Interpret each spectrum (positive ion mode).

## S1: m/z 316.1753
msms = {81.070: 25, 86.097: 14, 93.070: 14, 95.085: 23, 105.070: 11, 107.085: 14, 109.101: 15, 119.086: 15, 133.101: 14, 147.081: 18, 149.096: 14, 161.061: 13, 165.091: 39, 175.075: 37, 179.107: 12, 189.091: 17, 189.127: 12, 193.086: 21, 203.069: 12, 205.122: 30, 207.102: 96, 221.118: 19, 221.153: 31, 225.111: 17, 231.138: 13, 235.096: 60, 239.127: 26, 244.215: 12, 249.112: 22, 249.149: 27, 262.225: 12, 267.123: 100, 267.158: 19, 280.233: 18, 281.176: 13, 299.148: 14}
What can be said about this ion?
Losses from the precursor: NH3 to 299.148, C3H9NO2 to 225.111. Ranked ion formulas (unconfirmed): C15H26NO6+ (75% of fragment height). Assuming C15H26NO6+: fragments: 299.148 C15H23O6+, 267.123 C14H19O5+, 249.112 C14H17O4+, 239.127 C13H19O4+, 235.096 C13H15O4+, 225.111 C12H17O4+, 221.153 C14H21O2+, 207.102 C12H15O3+, 205.122 C13H17O2+, 203.069 C12H11O3+, 189.127 C13H17O+, 189.091 C12H13O2+, 179.107 C11H15O2+, 165.091 C10H13O2+, 161.061 C10H9O2+, 149.096 C10H13O+, 147.081 C10H11O+, 133.101 C10H13+, 119.086 C9H11+, 109.101 C8H13+, 107.085 C8H11+, 105.070 C8H9+, 95.085 C7H11+, 93.070 C7H9+, 81.070 C6H9+. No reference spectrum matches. RT = 513 s

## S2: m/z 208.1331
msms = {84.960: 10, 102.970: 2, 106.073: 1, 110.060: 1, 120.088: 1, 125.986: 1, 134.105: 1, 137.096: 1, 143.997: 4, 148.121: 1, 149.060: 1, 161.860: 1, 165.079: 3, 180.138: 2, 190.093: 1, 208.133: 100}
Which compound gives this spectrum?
Best ion formula, uncertain: C12H18NO2+. This spectrum alone may not be enough to confirm it. RT = 480 s

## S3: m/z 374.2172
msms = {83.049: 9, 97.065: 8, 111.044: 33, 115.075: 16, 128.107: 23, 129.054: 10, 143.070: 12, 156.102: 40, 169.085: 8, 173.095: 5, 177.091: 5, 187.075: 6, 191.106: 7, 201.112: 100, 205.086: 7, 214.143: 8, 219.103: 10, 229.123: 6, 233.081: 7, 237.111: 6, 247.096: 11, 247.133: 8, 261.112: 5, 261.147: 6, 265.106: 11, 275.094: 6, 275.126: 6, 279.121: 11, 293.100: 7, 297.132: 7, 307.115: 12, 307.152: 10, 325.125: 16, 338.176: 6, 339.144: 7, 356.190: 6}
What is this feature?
Best ion formula, uncertain: C18H32NO7+. RT = 450 s.
Peaks: 261.112 C15H17O4+; 247.133 C15H19O3+; 229.123 C15H17O2+; 214.143 C11H20NO3+; 205.086 C12H13O3+; 201.112 C10H17O4+; 191.106 C12H15O2+; 187.075 C12H11O2+; 177.091 C11H13O2+; 173.095 C12H13O+; 169.085 C9H13O3+; 156.102 C8H14NO2+; 143.070 C7H11O3+; 129.054 C6H9O3+; 128.107 C7H14NO+; 115.075 C6H11O2+; 111.044 C6H7O2+; 97.065 C6H9O+; 83.049 C5H7O+

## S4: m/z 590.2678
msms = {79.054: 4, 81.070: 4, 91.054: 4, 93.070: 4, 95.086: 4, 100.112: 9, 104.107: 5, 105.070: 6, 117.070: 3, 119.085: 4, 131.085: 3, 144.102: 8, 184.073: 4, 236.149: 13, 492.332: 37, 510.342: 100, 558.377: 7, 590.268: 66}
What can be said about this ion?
Small ions: 144.102 C7H14NO2+, 105.070 C8H9+, 100.112 C6H14N+. No confident formula. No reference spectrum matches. RT = 495 s

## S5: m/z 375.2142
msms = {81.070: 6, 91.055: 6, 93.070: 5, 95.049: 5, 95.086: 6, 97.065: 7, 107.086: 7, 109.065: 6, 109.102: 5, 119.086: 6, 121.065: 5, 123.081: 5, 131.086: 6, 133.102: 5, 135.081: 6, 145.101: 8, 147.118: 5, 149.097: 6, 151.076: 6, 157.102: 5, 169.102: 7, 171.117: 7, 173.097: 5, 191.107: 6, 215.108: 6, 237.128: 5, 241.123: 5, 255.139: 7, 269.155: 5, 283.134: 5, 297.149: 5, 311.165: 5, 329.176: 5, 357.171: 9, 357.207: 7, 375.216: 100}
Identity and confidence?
Ion C20H32NaO5+, likely [M+Na]+ of C20H32O5; structure open. RT = 456 s.
Peaks: 375.216 C20H32NaO5+ (precursor); 237.128 C17H17O+; 191.107 C12H15O2+; 173.097 C12H13O+; 171.117 C13H15+; 169.102 C13H13+; 157.102 C12H13+; 151.076 C9H11O2+; 149.097 C10H13O+; 147.118 C11H15+; 145.101 C11H13+; 135.081 C9H11O+; 133.102 C10H13+; 131.086 C10H11+; 123.081 C8H11O+; 121.065 C8H9O+; 119.086 C9H11+; 109.102 C8H13+; 109.065 C7H9O+; 107.086 C8H11+; 97.065 C6H9O+; 95.086 C7H11+; 95.049 C6H7O+; 93.070 C7H9+; 91.055 C7H7+; 81.070 C6H9+

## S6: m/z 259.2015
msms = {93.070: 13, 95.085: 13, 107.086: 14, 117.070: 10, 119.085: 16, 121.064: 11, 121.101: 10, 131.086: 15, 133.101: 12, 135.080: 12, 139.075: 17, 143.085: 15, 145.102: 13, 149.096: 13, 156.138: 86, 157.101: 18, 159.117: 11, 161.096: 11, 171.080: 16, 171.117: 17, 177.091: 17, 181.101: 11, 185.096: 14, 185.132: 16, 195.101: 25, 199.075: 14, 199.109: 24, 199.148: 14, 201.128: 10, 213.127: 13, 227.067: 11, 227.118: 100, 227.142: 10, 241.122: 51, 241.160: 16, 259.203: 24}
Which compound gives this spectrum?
Small ions: 156.138 C9H18NO+, 121.101 C9H13+, 107.086 C8H11+, 95.085 C7H11+, 93.070 C7H9+. No confident formula. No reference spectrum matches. RT = 522 s

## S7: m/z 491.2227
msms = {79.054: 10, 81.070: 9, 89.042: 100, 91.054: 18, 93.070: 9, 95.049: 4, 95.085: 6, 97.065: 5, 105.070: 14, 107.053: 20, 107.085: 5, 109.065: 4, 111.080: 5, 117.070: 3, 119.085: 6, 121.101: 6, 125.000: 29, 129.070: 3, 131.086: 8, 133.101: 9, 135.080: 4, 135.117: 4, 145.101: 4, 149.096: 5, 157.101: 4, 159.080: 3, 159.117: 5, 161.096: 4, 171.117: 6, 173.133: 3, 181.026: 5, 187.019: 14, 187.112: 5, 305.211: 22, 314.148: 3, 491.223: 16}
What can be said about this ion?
Small ions: 171.117 C13H15+, 133.101 C10H13+, 131.086 C10H11+, 121.101 C9H13+, 119.085 C9H11+, 107.085 C8H11+, 105.070 C8H9+, 95.085 C7H11+, 93.070 C7H9+, 91.054 C7H7+, 81.070 C6H9+, 79.054 C6H7+. No confident formula. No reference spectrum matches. RT = 513 s

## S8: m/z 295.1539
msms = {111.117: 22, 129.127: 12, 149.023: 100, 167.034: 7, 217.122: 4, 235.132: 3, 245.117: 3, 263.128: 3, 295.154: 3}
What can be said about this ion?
[M+H]+ of C16H22O5; probably Mono(2-ethyl-5-hydroxyhexyl)phthalate, CCC(CCC(C)O)COC(=O)c1ccccc1C(=O)O or a near isomer. RT = 461 s.
Peaks: 295.154 C16H23O5+ (precursor); 167.034 C8H7O4+; 149.023 C8H5O3+; 129.127 C8H17O+; 111.117 C8H15+
Structure candidates for C16H22O5 [M+H]+, most likely first: Mono(2-ethyl-5-hydroxyhexyl)phthalate, CCC(CCC(C)O)COC(=O)c1ccccc1C(=O)O (42%); something else (58%)

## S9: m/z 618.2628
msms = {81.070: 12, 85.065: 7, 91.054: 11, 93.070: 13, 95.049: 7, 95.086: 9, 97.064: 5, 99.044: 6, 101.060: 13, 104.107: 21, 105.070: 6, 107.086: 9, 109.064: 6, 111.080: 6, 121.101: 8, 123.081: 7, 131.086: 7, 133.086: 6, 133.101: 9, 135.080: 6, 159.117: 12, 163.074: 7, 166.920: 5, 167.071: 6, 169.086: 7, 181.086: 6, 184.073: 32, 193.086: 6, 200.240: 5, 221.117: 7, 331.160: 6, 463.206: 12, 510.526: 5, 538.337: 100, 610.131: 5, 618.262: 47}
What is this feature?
Small ions: 169.086 C9H13O3+, 159.117 C12H15+, 135.080 C9H11O+, 133.101 C10H13+, 133.086 C6H13O3+, 131.086 C10H11+, 123.081 C8H11O+, 121.101 C9H13+, 109.064 C7H9O+, 107.086 C8H11+, 105.070 C8H9+, 104.107 C5H14NO+, 101.060 C5H9O2+, 99.044 C5H7O2+, 95.086 C7H11+, 95.049 C6H7O+, 93.070 C7H9+, 91.054 C7H7+, 85.065 C5H9O+, 81.070 C6H9+. No confident formula. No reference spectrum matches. RT = 507 s

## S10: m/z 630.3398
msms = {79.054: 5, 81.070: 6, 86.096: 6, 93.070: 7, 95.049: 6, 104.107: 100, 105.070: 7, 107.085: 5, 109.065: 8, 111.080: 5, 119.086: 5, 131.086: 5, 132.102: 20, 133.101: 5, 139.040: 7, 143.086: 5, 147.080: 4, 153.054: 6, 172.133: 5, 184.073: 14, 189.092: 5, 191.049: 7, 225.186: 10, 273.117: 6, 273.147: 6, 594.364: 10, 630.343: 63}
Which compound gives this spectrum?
Small ions: 172.133 C9H18NO2+, 153.054 C8H9O3+, 133.101 C10H13+, 132.102 C6H14NO2+, 131.086 C10H11+, 119.086 C9H11+, 109.065 C7H9O+, 107.085 C8H11+, 105.070 C8H9+, 104.107 C5H14NO+, 95.049 C6H7O+, 93.070 C7H9+, 86.096 C5H12N+, 81.070 C6H9+. No confident formula. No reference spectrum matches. RT = 500 s

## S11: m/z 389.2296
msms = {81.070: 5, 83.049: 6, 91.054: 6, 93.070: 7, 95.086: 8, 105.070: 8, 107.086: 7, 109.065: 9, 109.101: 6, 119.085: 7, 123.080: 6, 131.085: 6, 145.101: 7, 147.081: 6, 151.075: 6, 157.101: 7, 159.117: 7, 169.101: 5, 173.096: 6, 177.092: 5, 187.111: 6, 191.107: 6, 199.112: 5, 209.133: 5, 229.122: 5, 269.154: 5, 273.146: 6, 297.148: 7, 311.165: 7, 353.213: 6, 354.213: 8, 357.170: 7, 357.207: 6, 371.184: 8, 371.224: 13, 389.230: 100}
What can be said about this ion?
Ion C21H34NaO5+, likely [M+Na]+ of C21H34O5; structure open. This ion alone may not settle the call. RT = 504 s.
Peaks: 389.230 C21H34NaO5+ (precursor); 273.146 C15H22NaO3+; 269.154 C18H21O2+; 209.133 C16H17+; 199.112 C14H15O+; 191.107 C12H15O2+; 187.111 C13H15O+; 177.092 C11H13O2+; 173.096 C12H13O+; 169.101 C13H13+; 159.117 C12H15+; 157.101 C12H13+; 151.075 C9H11O2+; 147.081 C10H11O+; 145.101 C11H13+; 131.085 C10H11+; 123.080 C8H11O+; 119.085 C9H11+; 109.101 C8H13+; 109.065 C7H9O+; 107.086 C8H11+; 105.070 C8H9+; 95.086 C7H11+; 93.070 C7H9+; 91.054 C7H7+; 83.049 C5H7O+; 81.070 C6H9+

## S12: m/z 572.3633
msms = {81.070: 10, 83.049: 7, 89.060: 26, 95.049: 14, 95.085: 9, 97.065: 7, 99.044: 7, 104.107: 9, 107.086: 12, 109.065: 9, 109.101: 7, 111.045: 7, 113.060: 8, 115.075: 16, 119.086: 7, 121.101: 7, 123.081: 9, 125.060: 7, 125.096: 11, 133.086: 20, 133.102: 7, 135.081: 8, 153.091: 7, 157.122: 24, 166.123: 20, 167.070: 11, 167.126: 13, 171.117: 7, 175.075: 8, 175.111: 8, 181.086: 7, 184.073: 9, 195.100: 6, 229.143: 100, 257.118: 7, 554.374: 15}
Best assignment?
Ranked ion formulas (unconfirmed): C26H54NO12+ (85% of fragment height). Assuming C26H54NO12+: fragments: 257.118 C16H17O3+, 229.143 C12H21O4+, 181.086 C10H13O3+, 175.111 C12H15O+, 175.075 C11H11O2+, 171.117 C13H15+, 167.070 C9H11O3+, 166.123 C10H16NO+, 157.122 C9H17O2+, 153.091 C9H13O2+, 135.081 C9H11O+, 133.102 C10H13+, 133.086 C6H13O3+, 125.096 C8H13O+, 125.060 C7H9O2+, 123.081 C8H11O+, 121.101 C9H13+, 119.086 C9H11+, 115.075 C6H11O2+, 113.060 C6H9O2+, 111.045 C6H7O2+, 109.101 C8H13+, 109.065 C7H9O+, 107.086 C8H11+, 99.044 C5H7O2+, 97.065 C6H9O+, 95.085 C7H11+, 95.049 C6H7O+, 89.060 C4H9O2+, 83.049 C5H7O+, 81.070 C6H9+. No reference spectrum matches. RT = 471 s

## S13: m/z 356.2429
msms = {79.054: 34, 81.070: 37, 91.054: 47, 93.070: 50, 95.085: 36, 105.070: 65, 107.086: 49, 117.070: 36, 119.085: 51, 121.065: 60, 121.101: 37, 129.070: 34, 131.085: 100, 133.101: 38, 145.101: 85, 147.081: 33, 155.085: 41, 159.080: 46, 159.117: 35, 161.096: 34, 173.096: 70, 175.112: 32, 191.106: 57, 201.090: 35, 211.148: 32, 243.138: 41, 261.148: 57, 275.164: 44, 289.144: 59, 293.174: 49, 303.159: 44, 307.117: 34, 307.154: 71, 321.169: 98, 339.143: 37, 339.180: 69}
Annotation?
Best ion formula, uncertain: C19H34NO5+. RT = 462 s.
Peaks: 293.174 C17H25O4+ (loss of C2H9NO); 275.164 C17H23O3+ (loss of C2H11NO2); 261.148 C16H21O3+ (loss of C3H13NO2); 243.138 C16H19O2+; 211.148 C16H19+; 191.106 C12H15O2+; 175.112 C12H15O+; 173.096 C12H13O+; 161.096 C11H13O+; 159.117 C12H15+; 159.080 C11H11O+; 155.085 C12H11+; 147.081 C10H11O+; 145.101 C11H13+; 133.101 C10H13+; 131.085 C10H11+; 129.070 C10H9+; 121.101 C9H13+; 121.065 C8H9O+; 119.085 C9H11+; 117.070 C9H9+; 107.086 C8H11+; 105.070 C8H9+; 95.085 C7H11+; 93.070 C7H9+; 91.054 C7H7+; 81.070 C6H9+; 79.054 C6H7+
Structure candidates for C19H30O5 [M+NH4]+, most likely first: Shiromodiol diacetate, CC(=O)OC1CC(C)=CCCC2(C)OC2C(OC(C)=O)C1C(C)C (15%); something else (85%)

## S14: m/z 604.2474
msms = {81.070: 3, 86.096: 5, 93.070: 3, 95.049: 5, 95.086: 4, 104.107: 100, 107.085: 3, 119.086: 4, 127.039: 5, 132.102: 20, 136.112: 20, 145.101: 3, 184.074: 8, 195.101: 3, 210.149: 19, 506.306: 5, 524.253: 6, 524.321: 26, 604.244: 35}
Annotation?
Small ions: 136.112 C9H14N+, 132.102 C6H14NO2+, 127.039 C6H7O3+, 104.107 C5H14NO+, 86.096 C5H12N+. No confident formula. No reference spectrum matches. RT = 481 s

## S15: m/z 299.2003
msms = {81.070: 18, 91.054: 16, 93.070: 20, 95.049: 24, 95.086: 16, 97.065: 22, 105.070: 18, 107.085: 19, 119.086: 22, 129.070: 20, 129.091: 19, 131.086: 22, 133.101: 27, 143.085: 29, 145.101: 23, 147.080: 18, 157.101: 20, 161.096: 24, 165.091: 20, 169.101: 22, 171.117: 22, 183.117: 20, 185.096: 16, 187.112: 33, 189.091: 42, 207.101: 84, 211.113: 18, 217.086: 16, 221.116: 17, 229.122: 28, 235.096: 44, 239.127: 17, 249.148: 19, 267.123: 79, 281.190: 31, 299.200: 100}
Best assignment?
The ion is C20H27O2+. RT = 453 s.
Peaks: 299.200 C20H27O2+ (precursor); 281.190 C20H25O+ (loss of H2O); 229.122 C15H17O2+ (loss of C5H10); 211.113 C15H15O+ (loss of C5H12O); 189.091 C12H13O2+; 187.112 C13H15O+; 185.096 C13H13O+; 183.117 C14H15+; 171.117 C13H15+; 169.101 C13H13+; 165.091 C10H13O2+; 161.096 C11H13O+; 157.101 C12H13+; 147.080 C10H11O+; 145.101 C11H13+; 143.085 C11H11+; 133.101 C10H13+; 131.086 C10H11+; 129.091 C7H13O2+; 129.070 C10H9+; 119.086 C9H11+; 107.085 C8H11+; 105.070 C8H9+; 97.065 C6H9O+; 95.086 C7H11+; 95.049 C6H7O+; 93.070 C7H9+; 91.054 C7H7+; 81.070 C6H9+

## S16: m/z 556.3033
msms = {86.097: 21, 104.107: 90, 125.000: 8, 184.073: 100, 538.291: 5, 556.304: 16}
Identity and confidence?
Ion C28H47NO8P+, likely [M+H]+ of C28H46NO8P; structure open. Likely class: Glycerophospholipids. RT = 494 s.
Peaks: 556.304 C28H47NO8P+ (precursor); 184.073 C5H15NO4P+; 125.000 C2H6O4P+; 104.107 C5H14NO+; 86.097 C5H12N+

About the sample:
Source given for the study: Ocean Environmental Samples
Acquired on: Q Exactive
Study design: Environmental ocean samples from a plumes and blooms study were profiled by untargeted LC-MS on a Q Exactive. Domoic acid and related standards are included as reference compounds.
Method: Q Exactive LC-MS
Data set: 220420 PlumesBlooms EnvMetabOrbi
